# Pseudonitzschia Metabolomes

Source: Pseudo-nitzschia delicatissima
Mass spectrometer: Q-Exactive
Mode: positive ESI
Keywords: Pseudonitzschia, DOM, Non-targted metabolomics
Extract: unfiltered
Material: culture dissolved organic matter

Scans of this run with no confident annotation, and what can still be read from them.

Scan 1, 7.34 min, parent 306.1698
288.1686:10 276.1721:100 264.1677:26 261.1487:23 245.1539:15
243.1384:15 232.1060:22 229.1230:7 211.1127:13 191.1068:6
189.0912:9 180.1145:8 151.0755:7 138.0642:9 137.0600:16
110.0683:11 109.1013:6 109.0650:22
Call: Precursor loses CH3NO to 261.1487. By mass alone: 137.0600 C8H9O2+, 109.1013 C8H13+, 109.0650 C7H9O+. Candidate ion formulas, none certain: C17H24NO4+ (score 0.40, explains 74%). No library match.

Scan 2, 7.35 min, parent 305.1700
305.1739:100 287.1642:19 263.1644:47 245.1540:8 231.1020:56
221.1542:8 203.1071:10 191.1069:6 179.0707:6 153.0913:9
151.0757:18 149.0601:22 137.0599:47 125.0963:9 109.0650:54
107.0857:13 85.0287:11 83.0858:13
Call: By mass alone: 125.0963 C8H13O+, 109.0650 C7H9O+, 107.0857 C8H11+, 85.0287 C4H5O2+, 83.0858 C6H11+. No confident formula. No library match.

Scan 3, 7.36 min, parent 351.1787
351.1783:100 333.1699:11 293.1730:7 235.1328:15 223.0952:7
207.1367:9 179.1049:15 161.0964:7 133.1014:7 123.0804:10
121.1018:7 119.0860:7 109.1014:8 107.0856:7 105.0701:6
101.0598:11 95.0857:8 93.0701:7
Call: Tentative composition C17H28NaO6+. A better scan would help confirm this.
Peaks: 93.0701 C7H9+ | 95.0857 C7H11+ | 101.0598 C5H9O2+ | 105.0701 C8H9+ | 107.0856 C8H11+ | 109.1014 C8H13+ | 119.0860 C9H11+ | 121.1018 C9H13+ | 123.0804 C8H11O+ | 133.1014 C10H13+ | 161.0964 C11H13O+ | 179.1049 C9H16NaO2+ | 207.1367 C11H20NaO2+ | 223.0952 C10H16NaO4+ | 235.1328 C14H19O3+ | 293.1730 C15H26NaO4+ | 351.1783 precursor

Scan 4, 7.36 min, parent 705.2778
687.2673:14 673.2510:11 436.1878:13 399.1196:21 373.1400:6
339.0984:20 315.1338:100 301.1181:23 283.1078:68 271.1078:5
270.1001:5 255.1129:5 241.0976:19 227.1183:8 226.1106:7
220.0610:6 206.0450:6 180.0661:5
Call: Ion C36H41N4O11+, likely [M+H]+ of C36H40N4O11; structure open.
Peaks: 180.0661 C9H10NO3+ | 206.0450 C10H8NO4+ | 220.0610 C11H10NO4+ | 227.1183 C14H15N2O+ | 241.0976 C14H13N2O2+ | 255.1129 C15H15N2O2+ | 271.1078 C15H15N2O3+ | 283.1078 C16H15N2O3+ | 301.1181 C16H17N2O4+ | 315.1338 C17H19N2O4+ | 339.0984 C18H15N2O5+ | 373.1400 C19H21N2O6+ | 399.1196 C20H19N2O7+ | 436.1878 C24H26N3O5+ | 673.2510 C35H37N4O10+ | 687.2673 C36H39N4O10+

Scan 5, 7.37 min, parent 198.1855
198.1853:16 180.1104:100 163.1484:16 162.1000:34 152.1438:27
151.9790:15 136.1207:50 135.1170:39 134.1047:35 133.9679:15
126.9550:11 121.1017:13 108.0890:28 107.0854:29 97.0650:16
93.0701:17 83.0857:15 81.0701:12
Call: The ion is C12H24NO+. A better scan would help confirm this.

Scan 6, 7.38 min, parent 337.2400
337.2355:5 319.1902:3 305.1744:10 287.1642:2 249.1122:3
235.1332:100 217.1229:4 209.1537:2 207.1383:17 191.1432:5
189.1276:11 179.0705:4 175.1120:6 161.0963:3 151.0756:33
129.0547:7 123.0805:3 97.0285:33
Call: Tentative composition C20H33O4+.
Peaks: 97.0285 C5H5O2+ | 129.0547 C6H9O3+ | 151.0756 C9H11O2+ | 175.1120 C12H15O+ | 189.1276 C13H17O+ | 191.1432 C13H19O+ | 207.1383 C13H19O2+ | 235.1332 C14H19O3+ | 337.2355 precursor

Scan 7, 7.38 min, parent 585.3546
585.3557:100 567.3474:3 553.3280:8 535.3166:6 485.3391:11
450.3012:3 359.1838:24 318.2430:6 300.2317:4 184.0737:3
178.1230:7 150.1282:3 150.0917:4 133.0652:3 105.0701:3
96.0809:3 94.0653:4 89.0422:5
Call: Ion C33H49N2O7+, likely [M+H]+ of C33H48N2O7; structure open.
Peaks: 94.0653 C6H8N+ | 96.0809 C6H10N+ | 105.0701 C8H9+ | 133.0652 C9H9O+ | 150.0917 C9H12NO+ | 150.1282 C10H16N+ | 178.1230 C11H16NO+ | 184.0737 C9H12O4+• | 300.2317 C20H30NO+ | 318.2430 C20H32NO2+ | 450.3012 C29H40NO3+ | 485.3391 C29H45N2O4+ | 535.3166 C32H43N2O5+ | 553.3280 C32H45N2O6+ | 585.3557 precursor

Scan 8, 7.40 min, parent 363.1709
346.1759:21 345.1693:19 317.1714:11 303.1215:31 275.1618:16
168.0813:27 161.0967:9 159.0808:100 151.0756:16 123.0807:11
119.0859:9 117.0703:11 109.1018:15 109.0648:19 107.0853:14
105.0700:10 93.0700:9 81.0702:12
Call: By mass alone: 123.0807 C8H11O+, 119.0859 C9H11+, 117.0703 C9H9+, 109.1018 C8H13+, 109.0648 C7H9O+, 107.0853 C8H11+, 105.0700 C8H9+, 93.0700 C7H9+, 81.0702 C6H9+. No confident formula. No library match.

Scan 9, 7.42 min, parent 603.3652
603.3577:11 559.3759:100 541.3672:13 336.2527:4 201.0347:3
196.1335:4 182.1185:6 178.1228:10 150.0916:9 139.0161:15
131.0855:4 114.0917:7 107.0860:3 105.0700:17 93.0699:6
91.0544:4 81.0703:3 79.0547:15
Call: Tentative composition C33H51N2O8+. Another ion of the same compound would help confirm this.
Peaks: 79.0547 C6H7+ | 93.0699 C7H9+ | 105.0700 C8H9+ | 114.0917 C6H12NO+ | 150.0916 C9H12NO+ | 178.1228 C11H16NO+ | 182.1185 C10H16NO2+ | 196.1335 C11H18NO2+ | 559.3759 C32H51N2O6+ | 603.3577 precursor

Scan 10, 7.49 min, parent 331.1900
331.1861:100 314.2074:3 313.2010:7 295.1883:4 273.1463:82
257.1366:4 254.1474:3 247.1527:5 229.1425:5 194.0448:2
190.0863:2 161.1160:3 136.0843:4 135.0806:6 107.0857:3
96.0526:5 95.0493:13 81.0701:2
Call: By mass alone: 135.0806 C9H11O+, 95.0493 C6H7O+. No confident formula. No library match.

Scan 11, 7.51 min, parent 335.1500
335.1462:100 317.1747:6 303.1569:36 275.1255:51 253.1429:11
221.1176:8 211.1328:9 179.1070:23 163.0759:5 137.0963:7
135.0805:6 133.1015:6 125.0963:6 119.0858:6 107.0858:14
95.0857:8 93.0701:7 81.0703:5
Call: By mass alone: 137.0963 C9H13O+, 135.0805 C9H11O+, 133.1015 C10H13+, 125.0963 C8H13O+, 119.0858 C9H11+, 107.0858 C8H11+, 95.0857 C7H11+, 93.0701 C7H9+, 81.0703 C6H9+. No confident formula. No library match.

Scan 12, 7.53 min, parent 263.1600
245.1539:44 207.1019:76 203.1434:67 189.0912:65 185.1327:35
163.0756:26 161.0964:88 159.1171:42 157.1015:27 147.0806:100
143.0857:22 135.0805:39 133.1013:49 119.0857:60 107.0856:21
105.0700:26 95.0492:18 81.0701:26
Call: By mass alone: 107.0856 C8H11+, 95.0492 C6H7O+, 81.0701 C6H9+. No confident formula. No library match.

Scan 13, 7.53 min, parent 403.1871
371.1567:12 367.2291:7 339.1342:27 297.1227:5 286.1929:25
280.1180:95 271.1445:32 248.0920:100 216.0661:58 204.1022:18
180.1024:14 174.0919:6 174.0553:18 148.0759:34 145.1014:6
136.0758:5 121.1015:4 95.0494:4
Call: Ion C21H27N2O6+, likely [M+H]+ of C21H26N2O6; structure open.
Peaks: 95.0494 C6H7O+ | 121.1015 C9H13+ | 136.0758 C8H10NO+ | 145.1014 C11H13+ | 148.0759 C9H10NO+ | 174.0553 C10H8NO2+ | 174.0919 C11H12NO+ | 180.1024 C10H14NO2+ | 204.1022 C12H14NO2+ | 216.0661 C12H10NO3+ | 248.0920 C13H14NO4+ | 271.1445 C16H19N2O2+ | 280.1180 C14H18NO5+ | 286.1929 C19H26O2+• | 297.1227 C17H17N2O3+ | 339.1342 C19H19N2O4+

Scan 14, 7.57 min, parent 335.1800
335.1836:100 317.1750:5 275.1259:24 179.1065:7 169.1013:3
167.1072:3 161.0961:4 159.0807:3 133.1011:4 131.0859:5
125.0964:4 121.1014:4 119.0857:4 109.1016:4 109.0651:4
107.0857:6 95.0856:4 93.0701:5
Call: By mass alone: 169.1013 C13H13+, 167.1072 C10H15O2+, 133.1011 C10H13+, 131.0859 C10H11+, 125.0964 C8H13O+, 121.1014 C9H13+, 119.0857 C9H11+, 109.1016 C8H13+, 109.0651 C7H9O+, 107.0857 C8H11+, 95.0856 C7H11+, 93.0701 C7H9+. No confident formula. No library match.

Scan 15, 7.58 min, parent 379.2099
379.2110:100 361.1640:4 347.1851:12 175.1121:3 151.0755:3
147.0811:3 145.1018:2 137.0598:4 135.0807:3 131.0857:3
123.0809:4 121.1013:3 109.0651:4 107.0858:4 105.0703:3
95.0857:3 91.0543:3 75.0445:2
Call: Tentative composition C19H32NaO6+.
Peaks: 75.0445 C3H7O2+ | 91.0543 C7H7+ | 95.0857 C7H11+ | 105.0703 C8H9+ | 107.0858 C8H11+ | 109.0651 C7H9O+ | 121.1013 C9H13+ | 123.0809 C8H11O+ | 131.0857 C10H11+ | 135.0807 C9H11O+ | 137.0598 C8H9O2+ | 145.1018 C11H13+ | 147.0811 C10H11O+ | 151.0755 C9H11O2+ | 175.1121 C12H15O+ | 379.2110 precursor
